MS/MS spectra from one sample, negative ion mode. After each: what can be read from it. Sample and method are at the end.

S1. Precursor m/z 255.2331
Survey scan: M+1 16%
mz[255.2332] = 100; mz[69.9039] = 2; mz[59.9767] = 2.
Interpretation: Ion formula C16H31O2-; adduct and structure open. This scan alone may not settle the call. Observed at 3.7 min. Energy setting: 77.

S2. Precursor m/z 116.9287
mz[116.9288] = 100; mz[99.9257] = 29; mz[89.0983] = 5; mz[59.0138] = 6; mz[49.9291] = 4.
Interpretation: Reads as inorganic or metal-containing ion. Observed at 3.7 min. Energy setting: 77.

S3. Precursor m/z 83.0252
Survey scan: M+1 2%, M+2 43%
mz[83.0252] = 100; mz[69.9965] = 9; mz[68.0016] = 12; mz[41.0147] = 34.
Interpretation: Ion C3H3N2O-, likely [M-H]- of C3H4N2O; structure open. Observed at 3.7 min. Energy setting: 77.
Peak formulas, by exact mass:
68.0016 = C2N2O-•
83.0252 = C3H3N2O- (precursor)
Candidates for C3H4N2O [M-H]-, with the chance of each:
1,3-Dihydroimidazol-2-one, O=c1[nH]cc[nH]1 (0.28)
Cyanoacetamide, N#CCC(N)=O (0.04)
not listed (0.68)

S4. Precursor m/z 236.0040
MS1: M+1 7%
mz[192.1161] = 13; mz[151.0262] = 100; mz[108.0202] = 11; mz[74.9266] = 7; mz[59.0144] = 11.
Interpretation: Unknown. Observed at 3.7 min. Energy setting: 77.

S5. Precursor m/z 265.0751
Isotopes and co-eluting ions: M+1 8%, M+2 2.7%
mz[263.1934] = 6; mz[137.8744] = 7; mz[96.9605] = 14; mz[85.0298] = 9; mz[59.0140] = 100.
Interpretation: Ion formula C10H17O6S-; adduct and structure open. This scan alone may not settle the call. Observed at 3.7 min. Energy setting: 77.
Peak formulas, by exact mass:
59.0140 = C2H3O2-
85.0298 = C4H5O2- (loss of C6H12O4S)
96.9605 = HO4S- (loss of C10H16O2)

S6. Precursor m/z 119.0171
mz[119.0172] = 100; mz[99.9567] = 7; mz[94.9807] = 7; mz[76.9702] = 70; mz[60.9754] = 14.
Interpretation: Reads as inorganic or metal-containing ion. Observed at 3.7 min. Energy setting: 77.

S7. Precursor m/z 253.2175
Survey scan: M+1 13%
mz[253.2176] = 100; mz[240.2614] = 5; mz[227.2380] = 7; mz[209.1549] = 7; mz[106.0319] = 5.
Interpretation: Ion formula C16H29O2-; adduct and structure open. May be an in-source fragment. Observed at 3.7 min. Energy setting: 77.

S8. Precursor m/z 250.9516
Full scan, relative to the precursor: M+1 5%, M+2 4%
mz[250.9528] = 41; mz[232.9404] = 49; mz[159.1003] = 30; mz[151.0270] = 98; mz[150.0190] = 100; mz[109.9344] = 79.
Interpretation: Reads as inorganic or metal-containing ion. This scan alone may not settle the call. Observed at 3.7 min. Energy setting: 77.

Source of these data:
MS platform: Thermo Orbitrap Exploris 240
Preparation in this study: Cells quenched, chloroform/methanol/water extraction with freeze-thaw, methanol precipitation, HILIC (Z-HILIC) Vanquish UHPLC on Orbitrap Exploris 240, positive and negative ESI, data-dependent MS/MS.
Run type: pooled QC
This injection: material: Bacterial cells
Study: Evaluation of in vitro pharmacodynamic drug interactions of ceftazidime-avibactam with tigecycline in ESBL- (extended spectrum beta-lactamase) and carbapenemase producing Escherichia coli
